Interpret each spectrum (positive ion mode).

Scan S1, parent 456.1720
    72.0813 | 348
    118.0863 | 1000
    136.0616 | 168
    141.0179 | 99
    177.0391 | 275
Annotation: Ion formula probably C17H30NO13+. Estimated probability 0.78. Observed at 114 s.
Fragment ions: 177.0391 C6H9O6+; 141.0179 C6H5O4+; 118.0863 C5H12NO2+; 72.0813 C4H10N+

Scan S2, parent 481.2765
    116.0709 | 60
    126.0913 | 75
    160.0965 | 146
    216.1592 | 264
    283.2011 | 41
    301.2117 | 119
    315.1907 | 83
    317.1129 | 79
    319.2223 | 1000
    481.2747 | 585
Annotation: Mass differences fit C6H10O5 to 319.2223, C6H12O6 to 301.2117. By mass alone: 116.0709 C5H10NO2+. Tentative formulas, best first: C21H41N2O10+ 0.23. Observed at 116 s.

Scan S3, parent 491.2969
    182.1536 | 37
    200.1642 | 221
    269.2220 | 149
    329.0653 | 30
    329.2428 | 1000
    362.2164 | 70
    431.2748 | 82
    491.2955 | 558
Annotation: C23H43N2O9+; most likely C23H42N2O9 as [M+H]+. No structure assigned. Estimated probability 0.78. Observed at 116 s.
Fragment ions: 491.2955 C23H43N2O9+ precursor; 431.2748 C21H39N2O7+; 362.2164 C17H32NO7+; 329.2428 C17H33N2O4+; 269.2220 C15H29N2O2+; 200.1642 C11H22NO2+

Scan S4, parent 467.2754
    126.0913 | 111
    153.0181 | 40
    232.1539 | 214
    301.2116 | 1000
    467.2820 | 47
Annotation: Tentative formulas, best first: C24H39N2O7+ 0.42. Observed at 122 s.

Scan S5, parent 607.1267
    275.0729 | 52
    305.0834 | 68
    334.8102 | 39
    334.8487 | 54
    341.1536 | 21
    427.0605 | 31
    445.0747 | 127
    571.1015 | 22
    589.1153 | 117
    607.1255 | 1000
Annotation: Ion formula probably C25H28NaO16+. Estimated probability 0.85. Observed at 123 s.
Fragment ions: 607.1255 C25H28NaO16+ precursor; 589.1153 C25H26NaO15+; 445.0747 C19H18NaO11+; 305.0834 C10H18NaO9+; 275.0729 C9H16NaO8+
Structure candidates for C25H28O16 [M+Na]+, most likely first: Neomangiferin, O=c1c2cc(OC3OC(CO)C(O)C(O)C3O)c(O)cc2oc2cc(O)c(C3OC(CO)C(O)C(O)C3O)c(O)c12 0.08; O=c1c2cc(O)c(OC3OC(CO)C(O)C(O)C3O)cc2oc2cc(O)c(C3OC(CO)C(O)C(O)C3O)c(O)c12 0.05; none of these 0.87

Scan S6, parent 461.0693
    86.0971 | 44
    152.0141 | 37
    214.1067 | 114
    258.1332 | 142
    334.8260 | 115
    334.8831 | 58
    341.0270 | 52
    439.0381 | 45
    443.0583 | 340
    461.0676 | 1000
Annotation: Mass differences fit H2O to 443.0583. By mass alone: 86.0971 C5H12N+. Observed at 125 s.

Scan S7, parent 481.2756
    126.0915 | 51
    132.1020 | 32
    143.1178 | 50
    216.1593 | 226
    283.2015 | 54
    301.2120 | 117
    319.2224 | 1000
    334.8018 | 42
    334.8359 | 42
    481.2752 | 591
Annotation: Mass differences fit C6H10O5 to 319.2224, C6H12O6 to 301.2120. By mass alone: 126.0915 C7H12NO+. Tentative formulas, best first: C21H41N2O10+ 0.44. Observed at 138 s.

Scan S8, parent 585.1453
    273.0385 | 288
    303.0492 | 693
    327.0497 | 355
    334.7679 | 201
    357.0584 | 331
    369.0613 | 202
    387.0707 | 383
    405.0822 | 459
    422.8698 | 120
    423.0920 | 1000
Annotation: Tentatively O=c1c2cc(O)c(OC3OC(CO)C(O)C(O)C3O)cc2oc2cc(O)c(C3OC(CO)C(O)C(O)C3O)c(O)c12 or a related isomer (C25H28O16, [M+H]+). Likely class: Benzopyrans. Estimated probability 0.52. Observed at 161 s.
Fragment ions: 423.0920 C19H19O11+; 405.0822 C19H17O10+; 387.0707 C19H15O9+; 327.0497 C17H11O7+; 303.0492 C15H11O7+; 273.0385 C14H9O6+
Structure candidates for C25H28O16 [M+H]+, most likely first: Neomangiferin, O=c1c2cc(OC3OC(CO)C(O)C(O)C3O)c(O)cc2oc2cc(O)c(C3OC(CO)C(O)C(O)C3O)c(O)c12 0.14; O=c1c2cc(O)c(OC3OC(CO)C(O)C(O)C3O)cc2oc2cc(O)c(C3OC(CO)C(O)C(O)C3O)c(O)c12 0.06; none of these 0.80

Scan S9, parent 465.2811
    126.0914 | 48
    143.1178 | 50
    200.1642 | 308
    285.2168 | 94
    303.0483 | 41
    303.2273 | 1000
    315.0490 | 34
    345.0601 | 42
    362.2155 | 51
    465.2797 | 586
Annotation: Mass differences fit C6H10O5 to 303.2273. Tentative formulas, best first: C21H41N2O9+ 0.33. Observed at 181 s.

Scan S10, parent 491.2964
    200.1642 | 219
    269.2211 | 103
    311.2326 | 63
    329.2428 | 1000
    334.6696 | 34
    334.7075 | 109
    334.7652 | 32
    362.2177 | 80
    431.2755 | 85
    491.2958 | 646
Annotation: C23H43N2O9+; most likely C23H42N2O9 as [M+H]+. No structure assigned. Estimated probability 0.76. Observed at 187 s.
Fragment ions: 491.2958 C23H43N2O9+ precursor; 431.2755 C21H39N2O7+; 362.2177 C17H32NO7+; 329.2428 C17H33N2O4+; 311.2326 C17H31N2O3+; 200.1642 C11H22NO2+

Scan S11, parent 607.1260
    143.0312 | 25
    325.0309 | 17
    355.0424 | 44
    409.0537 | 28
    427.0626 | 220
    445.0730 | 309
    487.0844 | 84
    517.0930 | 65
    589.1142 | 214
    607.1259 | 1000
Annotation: Tentatively O=c1c2cc(O)c(OC3OC(CO)C(O)C(O)C3O)cc2oc2cc(O)c(C3OC(CO)C(O)C(O)C3O)c(O)c12 or a related isomer (C25H28O16, [M+Na]+). Likely class: Benzopyrans. Estimated probability 0.51. Observed at 197 s.
Fragment ions: 607.1259 C25H28NaO16+ precursor; 589.1142 C25H26NaO15+; 487.0844 C21H20NaO12+; 445.0730 C19H18NaO11+; 427.0626 C19H16NaO10+; 409.0537 C19H14NaO9+; 355.0424 C16H12NaO8+; 325.0309 C15H10NaO7+; 143.0312 C4H8NaO4+

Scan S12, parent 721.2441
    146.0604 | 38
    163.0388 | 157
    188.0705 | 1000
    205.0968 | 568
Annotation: Tentative formulas, best first: C33H41N2O16+ 0.26. Observed at 203 s.

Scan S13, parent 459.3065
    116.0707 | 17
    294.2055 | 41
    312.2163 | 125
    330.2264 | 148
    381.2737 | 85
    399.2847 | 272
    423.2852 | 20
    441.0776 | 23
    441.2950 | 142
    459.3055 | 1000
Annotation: Ion formula probably C23H43N2O7+. Estimated probability 0.80. Observed at 219 s.
Fragment ions: 459.3055 C23H43N2O7+ precursor; 441.2950 C23H41N2O6+; 423.2852 C23H39N2O5+; 399.2847 C21H39N2O5+; 381.2737 C21H37N2O4+; 330.2264 C17H32NO5+; 312.2163 C17H30NO4+; 294.2055 C17H28NO3+; 116.0707 C5H10NO2+

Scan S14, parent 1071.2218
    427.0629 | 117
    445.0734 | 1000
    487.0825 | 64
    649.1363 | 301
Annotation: Ion formula probably C46H48NaO28+. Estimated probability 0.58. Observed at 223 s.
Fragment ions: 427.0629 C19H16NaO10+

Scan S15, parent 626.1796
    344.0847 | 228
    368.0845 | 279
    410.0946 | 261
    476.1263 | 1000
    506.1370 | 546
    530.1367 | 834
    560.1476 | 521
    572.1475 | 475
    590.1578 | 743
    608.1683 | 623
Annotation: Composition C28H33O16+; not identified further. The selected precursor is its M+1 isotope peak. Observed at 226 s.

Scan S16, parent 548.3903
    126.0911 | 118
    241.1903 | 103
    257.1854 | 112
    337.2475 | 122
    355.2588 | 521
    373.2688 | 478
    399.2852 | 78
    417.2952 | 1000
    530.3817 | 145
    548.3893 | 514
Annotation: Mass differences fit H2O to 530.3817. Tentative formulas, best first: C27H54N3O8+ 0.67. Top candidate: [M+H]+ of C27H53N3O8. If C27H54N3O8+: peaks explained: 530.3817 C27H52N3O7+, 417.2952 C21H41N2O6+, 399.2852 C21H39N2O5+, 373.2688 C19H37N2O5+, 355.2588 C19H35N2O4+, 257.1854 C13H25N2O3+, 241.1903 C13H25N2O2+, 126.0911 C7H12NO+. Observed at 228 s.

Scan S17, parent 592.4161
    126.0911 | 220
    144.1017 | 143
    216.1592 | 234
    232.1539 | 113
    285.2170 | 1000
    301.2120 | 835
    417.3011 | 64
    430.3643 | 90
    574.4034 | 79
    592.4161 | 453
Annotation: Tentative formulas, best first: C29H58N3O9+ 0.09. Observed at 231 s.

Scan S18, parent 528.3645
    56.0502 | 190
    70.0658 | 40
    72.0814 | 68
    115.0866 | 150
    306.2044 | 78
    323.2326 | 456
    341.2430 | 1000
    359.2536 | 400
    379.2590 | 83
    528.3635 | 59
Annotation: By mass alone: 115.0866 C5H11N2O+, 72.0814 C4H10N+, 56.0502 C3H6N+. Tentative formulas, best first: C27H50N3O7+ 0.20. Observed at 232 s.

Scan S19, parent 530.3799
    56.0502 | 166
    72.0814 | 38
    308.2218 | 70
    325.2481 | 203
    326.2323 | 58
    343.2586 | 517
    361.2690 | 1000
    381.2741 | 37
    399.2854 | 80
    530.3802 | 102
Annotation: Tentative formulas, best first: C27H52N3O7+ 0.58. Top candidate: [M+H]+ of C27H51N3O7. If C27H52N3O7+: fragment formulas: 399.2854 C21H39N2O5+, 361.2690 C18H37N2O5+, 343.2586 C18H35N2O4+, 326.2323 C18H32NO4+, 325.2481 C18H33N2O3+, 308.2218 C18H30NO3+, 56.0502 C3H6N+. Observed at 233 s.

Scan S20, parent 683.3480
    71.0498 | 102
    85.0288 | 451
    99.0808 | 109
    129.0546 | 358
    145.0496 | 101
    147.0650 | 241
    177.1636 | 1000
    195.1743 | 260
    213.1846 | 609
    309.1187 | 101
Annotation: Ion formula probably C31H55O16+. Estimated probability 0.81. Observed at 235 s.
Fragment ions: 309.1187 C12H21O9+; 213.1846 C13H25O2+; 195.1743 C13H23O+; 177.1636 C13H21+; 147.0650 C6H11O4+; 145.0496 C6H9O4+; 129.0546 C6H9O3+; 99.0808 C6H11O+; 85.0288 C4H5O2+; 71.0498 C4H7O+

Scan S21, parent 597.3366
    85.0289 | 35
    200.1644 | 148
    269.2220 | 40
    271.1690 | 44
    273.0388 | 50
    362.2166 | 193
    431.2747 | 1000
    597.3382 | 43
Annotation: Tentative formulas, best first: C30H49N2O10+ 0.08. Observed at 237 s.

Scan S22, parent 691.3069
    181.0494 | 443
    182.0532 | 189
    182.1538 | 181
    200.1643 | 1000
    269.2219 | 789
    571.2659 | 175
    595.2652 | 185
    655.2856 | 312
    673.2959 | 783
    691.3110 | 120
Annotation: Mass differences fit H2O to 673.2959, 2 H2O to 655.2856. Tentative formulas, best first: C34H47N2O13+ 0.46. Observed at 242 s.

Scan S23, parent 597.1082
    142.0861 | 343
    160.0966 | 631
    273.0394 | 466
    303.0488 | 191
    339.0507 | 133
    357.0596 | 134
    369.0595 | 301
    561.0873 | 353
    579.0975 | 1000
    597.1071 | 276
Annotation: Ion formula probably C25H25O17+. Estimated probability 0.51. Observed at 248 s.
Fragment ions: 597.1071 C25H25O17+ precursor; 579.0975 C25H23O16+; 561.0873 C25H21O15+; 369.0595 C19H13O8+; 357.0596 C18H13O8+; 339.0507 C18H11O7+; 303.0488 C15H11O7+; 273.0394 C14H9O6+

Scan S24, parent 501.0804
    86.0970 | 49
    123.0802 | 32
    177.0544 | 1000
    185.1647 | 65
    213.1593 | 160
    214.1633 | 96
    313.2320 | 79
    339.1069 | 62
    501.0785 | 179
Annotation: [M+K]+ of C22H22O11; probably Isoscoparin, COc1cc(-c2cc(=O)c3c(O)c(C4OC(CO)C(O)C(O)C4O)c(O)cc3o2)ccc1O or a near isomer. Another ion of the same compound would help confirm this. Estimated probability 0.70. Observed at 251 s.
Fragment ions: 501.0785 C22H22KO11+ precursor; 339.1069 C16H19O8+; 177.0544 C10H9O3+

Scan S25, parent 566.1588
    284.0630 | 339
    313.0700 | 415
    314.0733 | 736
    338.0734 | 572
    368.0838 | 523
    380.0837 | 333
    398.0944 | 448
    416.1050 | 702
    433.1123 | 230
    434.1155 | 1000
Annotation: Composition C26H29O14+; not identified further. The selected precursor is its M+1 isotope peak. Observed at 255 s.

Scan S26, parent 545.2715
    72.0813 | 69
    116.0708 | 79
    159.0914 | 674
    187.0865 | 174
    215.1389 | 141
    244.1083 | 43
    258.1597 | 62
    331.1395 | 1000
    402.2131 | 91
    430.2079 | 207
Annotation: By mass alone: 159.0914 C10H11N2+, 116.0708 C5H10NO2+, 72.0813 C4H10N+. Observed at 261 s.

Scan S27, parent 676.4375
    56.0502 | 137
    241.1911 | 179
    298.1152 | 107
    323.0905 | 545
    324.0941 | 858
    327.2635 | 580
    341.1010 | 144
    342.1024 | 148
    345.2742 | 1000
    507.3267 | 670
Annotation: By mass alone: 56.0502 C3H6N+. Observed at 261 s.

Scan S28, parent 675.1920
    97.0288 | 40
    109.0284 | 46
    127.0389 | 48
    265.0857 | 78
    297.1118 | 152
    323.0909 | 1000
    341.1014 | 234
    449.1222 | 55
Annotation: Ion formula probably C32H35O16+. Estimated probability 0.68. Observed at 262 s.
Fragment ions: 449.1222 C25H21O8+; 341.1014 C19H17O6+; 323.0909 C19H15O5+; 297.1118 C18H17O4+; 265.0857 C17H13O3+; 127.0389 C6H7O3+; 109.0284 C6H5O2+; 97.0288 C5H5O2+

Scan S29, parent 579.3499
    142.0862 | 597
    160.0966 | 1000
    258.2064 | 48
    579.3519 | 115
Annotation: Tentative formulas, best first: C27H51N2O11+ 0.17. Observed at 268 s.

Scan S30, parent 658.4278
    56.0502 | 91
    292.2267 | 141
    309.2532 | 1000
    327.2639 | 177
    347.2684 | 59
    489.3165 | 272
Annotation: By mass alone: 56.0502 C3H6N+. Tentative formulas, best first: C33H60N3O10+ 0.34. Observed at 271 s.

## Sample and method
Organism: Iris germanica
Instrument: Orbitrap Fusion
Run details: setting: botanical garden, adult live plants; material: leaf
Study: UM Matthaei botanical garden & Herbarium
